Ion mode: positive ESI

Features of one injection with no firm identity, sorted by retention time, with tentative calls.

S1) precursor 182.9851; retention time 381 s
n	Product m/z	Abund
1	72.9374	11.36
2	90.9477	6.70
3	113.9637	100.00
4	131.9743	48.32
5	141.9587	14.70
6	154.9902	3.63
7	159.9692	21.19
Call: Likely inorganic or metal-containing ion.

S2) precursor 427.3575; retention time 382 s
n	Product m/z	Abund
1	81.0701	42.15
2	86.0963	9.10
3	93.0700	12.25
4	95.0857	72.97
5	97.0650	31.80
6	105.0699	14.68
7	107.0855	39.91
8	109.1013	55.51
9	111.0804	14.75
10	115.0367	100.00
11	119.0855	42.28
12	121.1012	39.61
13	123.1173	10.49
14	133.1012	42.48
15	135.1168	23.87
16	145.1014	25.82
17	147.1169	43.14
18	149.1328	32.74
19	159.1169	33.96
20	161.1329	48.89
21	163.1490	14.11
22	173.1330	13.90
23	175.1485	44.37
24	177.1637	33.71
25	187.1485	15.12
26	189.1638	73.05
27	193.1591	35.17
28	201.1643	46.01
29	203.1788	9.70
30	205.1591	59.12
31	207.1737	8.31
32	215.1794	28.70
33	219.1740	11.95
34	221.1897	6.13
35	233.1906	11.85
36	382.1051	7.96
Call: The ion is C29H47O2+. Likely class: Prenol lipids.
Peak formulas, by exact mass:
233.1906 C16H25O+
221.1897 C15H25O+
219.1740 C15H23O+
215.1794 C16H23+
207.1737 C14H23O+
205.1591 C14H21O+
203.1788 C15H23+
201.1643 C15H21+
193.1591 C13H21O+
189.1638 C14H21+
187.1485 C14H19+
177.1637 C13H21+
175.1485 C13H19+
173.1330 C13H17+
163.1490 C12H19+
161.1329 C12H17+
159.1169 C12H15+
149.1328 C11H17+
147.1169 C11H15+
145.1014 C11H13+
135.1168 C10H15+
133.1012 C10H13+
123.1173 C9H15+
121.1012 C9H13+
119.0855 C9H11+
111.0804 C7H11O+
109.1013 C8H13+
107.0855 C8H11+
105.0699 C8H9+
97.0650 C6H9O+
95.0857 C7H11+
93.0700 C7H9+
81.0701 C6H9+

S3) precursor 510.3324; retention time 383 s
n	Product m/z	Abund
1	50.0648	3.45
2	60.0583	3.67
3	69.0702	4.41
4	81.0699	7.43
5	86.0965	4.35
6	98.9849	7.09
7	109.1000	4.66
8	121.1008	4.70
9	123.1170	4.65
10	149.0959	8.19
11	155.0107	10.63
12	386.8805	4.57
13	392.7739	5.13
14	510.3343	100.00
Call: Ion formula probably C26H50NNaO5P+. Another ion of the same compound would help confirm this.
Peak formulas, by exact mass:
510.3343 precursor
149.0959 C10H13O+
123.1170 C9H15+
121.1008 C9H13+
86.0965 C5H12N+
81.0699 C6H9+
69.0702 C5H9+

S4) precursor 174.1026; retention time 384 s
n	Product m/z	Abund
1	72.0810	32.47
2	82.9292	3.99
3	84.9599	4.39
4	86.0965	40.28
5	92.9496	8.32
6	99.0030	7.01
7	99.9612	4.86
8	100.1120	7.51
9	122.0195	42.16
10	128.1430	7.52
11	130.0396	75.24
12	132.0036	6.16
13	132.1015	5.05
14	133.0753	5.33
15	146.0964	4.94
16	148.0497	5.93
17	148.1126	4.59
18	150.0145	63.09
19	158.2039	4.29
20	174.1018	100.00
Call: Ion formula probably C10H12N3+. This spectrum alone may not be enough to confirm it.

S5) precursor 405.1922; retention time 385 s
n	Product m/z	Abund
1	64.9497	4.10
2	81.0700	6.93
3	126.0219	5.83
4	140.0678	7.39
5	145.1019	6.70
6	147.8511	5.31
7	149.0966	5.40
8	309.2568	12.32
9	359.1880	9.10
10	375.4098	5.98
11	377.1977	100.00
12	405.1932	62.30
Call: Ion formula probably C23H25N4O3+. This scan alone may not settle the call.
Peak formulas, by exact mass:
405.1932 precursor
377.1977 C22H25N4O2+ (loss of CO)
359.1880 C22H23N4O+ (loss of CH2O2)
149.0966 C10H13O+
145.1019 C11H13+
81.0700 C6H9+

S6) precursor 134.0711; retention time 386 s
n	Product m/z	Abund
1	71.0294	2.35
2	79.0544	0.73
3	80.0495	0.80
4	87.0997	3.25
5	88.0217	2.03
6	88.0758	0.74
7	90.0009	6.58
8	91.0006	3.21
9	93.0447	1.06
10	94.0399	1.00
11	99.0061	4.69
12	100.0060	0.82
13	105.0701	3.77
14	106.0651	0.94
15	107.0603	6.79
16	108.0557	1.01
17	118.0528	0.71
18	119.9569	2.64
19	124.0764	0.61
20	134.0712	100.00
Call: Ion C7H8N3+, likely [M+H]+ of C7H7N3; structure open.

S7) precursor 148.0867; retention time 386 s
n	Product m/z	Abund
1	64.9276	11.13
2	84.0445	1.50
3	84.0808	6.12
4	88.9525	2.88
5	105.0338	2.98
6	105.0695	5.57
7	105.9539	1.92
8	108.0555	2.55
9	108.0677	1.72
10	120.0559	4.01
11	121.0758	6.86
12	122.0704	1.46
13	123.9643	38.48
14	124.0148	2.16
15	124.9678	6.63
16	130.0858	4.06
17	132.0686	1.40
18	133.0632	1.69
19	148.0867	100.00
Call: Ion formula probably C8H10N3+. This scan alone may not settle the call.

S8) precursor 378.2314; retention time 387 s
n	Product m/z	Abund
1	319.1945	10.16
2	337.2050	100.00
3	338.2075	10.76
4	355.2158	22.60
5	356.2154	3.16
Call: Formula candidates: C18H36NO5S+ 0.11.

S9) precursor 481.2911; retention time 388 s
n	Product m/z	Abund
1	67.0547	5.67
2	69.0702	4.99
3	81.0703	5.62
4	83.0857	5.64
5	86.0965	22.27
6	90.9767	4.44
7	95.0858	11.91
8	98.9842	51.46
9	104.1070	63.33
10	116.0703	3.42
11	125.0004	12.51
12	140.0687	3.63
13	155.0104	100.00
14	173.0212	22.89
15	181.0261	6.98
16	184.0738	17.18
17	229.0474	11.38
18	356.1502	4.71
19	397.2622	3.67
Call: Fragments with one fitting formula: 104.1070 C5H14NO+, 95.0858 C7H11+, 86.0965 C5H12N+, 83.0857 C6H11+, 81.0703 C6H9+, 67.0547 C5H7+.

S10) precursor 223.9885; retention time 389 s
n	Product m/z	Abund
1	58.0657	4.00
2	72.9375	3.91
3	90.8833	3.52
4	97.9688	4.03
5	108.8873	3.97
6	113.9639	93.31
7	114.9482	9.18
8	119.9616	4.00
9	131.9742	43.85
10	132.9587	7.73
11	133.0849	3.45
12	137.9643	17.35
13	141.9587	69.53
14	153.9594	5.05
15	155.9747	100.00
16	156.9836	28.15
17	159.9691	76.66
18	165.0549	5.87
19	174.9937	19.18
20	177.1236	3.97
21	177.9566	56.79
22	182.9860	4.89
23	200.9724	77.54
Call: Likely inorganic or metal-containing ion.

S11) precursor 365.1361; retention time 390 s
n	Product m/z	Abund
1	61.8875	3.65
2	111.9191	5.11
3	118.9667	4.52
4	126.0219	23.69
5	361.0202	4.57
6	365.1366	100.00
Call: Ion formula probably C20H22NaO5+. This scan alone may not settle the call.

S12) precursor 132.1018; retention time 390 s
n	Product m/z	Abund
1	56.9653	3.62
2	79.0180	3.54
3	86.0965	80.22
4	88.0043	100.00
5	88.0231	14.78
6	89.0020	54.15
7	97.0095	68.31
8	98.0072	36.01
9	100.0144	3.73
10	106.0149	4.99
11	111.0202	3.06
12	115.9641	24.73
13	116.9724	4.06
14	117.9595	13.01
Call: The ion is C6H14NO2+. Some main peaks are unassigned, so the spectrum may be mixed.

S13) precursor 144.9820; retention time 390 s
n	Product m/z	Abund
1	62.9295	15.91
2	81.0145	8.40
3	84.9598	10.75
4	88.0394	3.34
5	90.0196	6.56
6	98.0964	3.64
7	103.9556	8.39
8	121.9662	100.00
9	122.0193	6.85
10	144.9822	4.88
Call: Likely inorganic or metal-containing ion. This scan alone may not settle the call.

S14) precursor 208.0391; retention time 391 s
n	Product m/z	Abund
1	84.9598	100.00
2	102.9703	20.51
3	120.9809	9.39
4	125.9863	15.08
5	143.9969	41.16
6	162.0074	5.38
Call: Likely calcium adduct ion: CaC7H10N3O2+.

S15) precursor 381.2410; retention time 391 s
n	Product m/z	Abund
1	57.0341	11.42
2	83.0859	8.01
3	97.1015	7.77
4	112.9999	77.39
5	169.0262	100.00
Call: Ion formula probably C18H38O6P+.
Peak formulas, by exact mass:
169.0262 C4H10O5P+
112.9999 CH6O4P+
97.1015 C7H13+
83.0859 C6H11+
57.0341 C3H5O+

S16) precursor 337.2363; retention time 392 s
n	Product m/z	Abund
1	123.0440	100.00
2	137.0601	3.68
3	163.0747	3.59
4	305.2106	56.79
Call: Ion formula probably C20H33O4+.
Candidates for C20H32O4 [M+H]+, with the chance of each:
COC(=O)CCCCCCCCCCCCc1cc(O)cc(O)c1 (in silico) (0.14)
something else (0.86)
Peak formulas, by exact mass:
305.2106 C19H29O3+ (loss of CH4O)
123.0440 C7H7O2+
